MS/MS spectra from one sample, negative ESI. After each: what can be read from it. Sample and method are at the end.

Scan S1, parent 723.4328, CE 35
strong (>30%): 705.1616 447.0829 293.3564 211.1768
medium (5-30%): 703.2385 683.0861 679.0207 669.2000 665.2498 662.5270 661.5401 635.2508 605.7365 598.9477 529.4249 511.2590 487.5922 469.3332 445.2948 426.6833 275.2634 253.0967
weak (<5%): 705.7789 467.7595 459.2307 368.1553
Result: Tentative composition C39H63O12-. A better scan would help confirm this. Some main peaks are unassigned, so the spectrum may be mixed. Observed at 5197 s.

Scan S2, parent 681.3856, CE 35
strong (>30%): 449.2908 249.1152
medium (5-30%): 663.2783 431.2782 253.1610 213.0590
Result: Tentative composition C36H57O12-. Observed at 5183 s.
Assigned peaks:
  449.2908 C26H41O6-

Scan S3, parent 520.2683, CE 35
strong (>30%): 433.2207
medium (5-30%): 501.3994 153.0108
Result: Tentative composition C24H43NO9P-. A better scan would help confirm this. Observed at 5195 s.

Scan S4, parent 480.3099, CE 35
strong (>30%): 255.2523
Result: Tentative composition C23H47NO7P-. Some main peaks are unassigned, so the spectrum may be mixed. Observed at 5212 s.

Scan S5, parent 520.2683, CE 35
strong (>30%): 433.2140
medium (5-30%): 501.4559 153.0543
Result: Tentative composition C24H43NO9P-. A better scan would help confirm this. Observed at 5192 s.

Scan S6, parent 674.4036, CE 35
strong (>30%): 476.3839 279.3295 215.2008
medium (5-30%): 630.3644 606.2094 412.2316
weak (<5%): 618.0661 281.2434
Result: Tentative composition C34H61NO10P-. A better scan would help confirm this. Observed at 5184 s.

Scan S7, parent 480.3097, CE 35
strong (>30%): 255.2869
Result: Composition C23H47NO7P-; not identified further. A better scan would help confirm this. Some main peaks are unassigned, so the spectrum may be mixed. Observed at 5205 s.

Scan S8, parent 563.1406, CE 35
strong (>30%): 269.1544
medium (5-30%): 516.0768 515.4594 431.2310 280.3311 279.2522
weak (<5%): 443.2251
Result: Tentative composition C26H27O14-. Observed at 5187 s.
Assigned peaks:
  269.1544 C18H21O2-
Structure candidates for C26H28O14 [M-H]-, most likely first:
  Schaftoside, O=c1cc(-c2ccc(O)cc2)oc2c(C3OCC(O)C(O)C3O)c(O)c(C3OC(CO)C(O)C(O)C3O)c(O)c12 (26%)
  something else (74%)

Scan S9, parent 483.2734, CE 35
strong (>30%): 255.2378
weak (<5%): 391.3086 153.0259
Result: Tentative composition C22H44O9P-. Some main peaks are unassigned, so the spectrum may be mixed. Observed at 5208 s.

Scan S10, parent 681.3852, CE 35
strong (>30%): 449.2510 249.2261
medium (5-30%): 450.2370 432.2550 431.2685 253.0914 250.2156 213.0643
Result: Tentative composition C36H57O12-. A better scan would help confirm this. Observed at 5186 s.

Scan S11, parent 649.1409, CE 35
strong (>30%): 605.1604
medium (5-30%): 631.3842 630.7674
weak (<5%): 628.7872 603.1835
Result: Candidate ion formulas, none certain: C21H35N2O17P2- (score 0.18, explains 32%). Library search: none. Observed at 5190 s.

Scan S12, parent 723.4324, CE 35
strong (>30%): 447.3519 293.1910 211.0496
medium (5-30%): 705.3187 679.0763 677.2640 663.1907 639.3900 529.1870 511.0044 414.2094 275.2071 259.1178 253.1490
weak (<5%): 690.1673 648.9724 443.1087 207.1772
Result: Tentative composition C39H63O12-. A better scan would help confirm this. Some main peaks are unassigned, so the spectrum may be mixed. Observed at 5200 s.

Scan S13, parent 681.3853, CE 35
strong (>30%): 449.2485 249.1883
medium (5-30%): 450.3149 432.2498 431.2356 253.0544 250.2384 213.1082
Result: Tentative composition C36H57O12-. A better scan would help confirm this. Some main peaks are unassigned, so the spectrum may be mixed. Observed at 5190 s.

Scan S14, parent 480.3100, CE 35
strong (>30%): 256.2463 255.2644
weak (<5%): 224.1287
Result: Composition C23H47NO7P-; not identified further. A better scan would help confirm this. Some main peaks are unassigned, so the spectrum may be mixed. Observed at 5209 s.

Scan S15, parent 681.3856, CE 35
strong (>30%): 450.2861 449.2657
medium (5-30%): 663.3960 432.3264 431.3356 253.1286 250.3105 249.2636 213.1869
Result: Tentative composition C36H57O12-. A better scan would help confirm this. Some main peaks are unassigned, so the spectrum may be mixed. Observed at 5183 s.

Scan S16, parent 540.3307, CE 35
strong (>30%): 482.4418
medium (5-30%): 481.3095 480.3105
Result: Composition C25H51NO9P-; not identified further. Some main peaks are unassigned, so the spectrum may be mixed. Observed at 5211 s.

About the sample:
Listed for the study as a whole: Petroselinum crispum, blank sample
Acquired on: LTQ-FT (Thermo Fisher Scientific)
This injection: cultivar: Paramount; tissue: shoot; treatment: greenhouse grown, 34S labeled; organism: Petroselinum crispum
Data set: LC-MS analysis of parsley
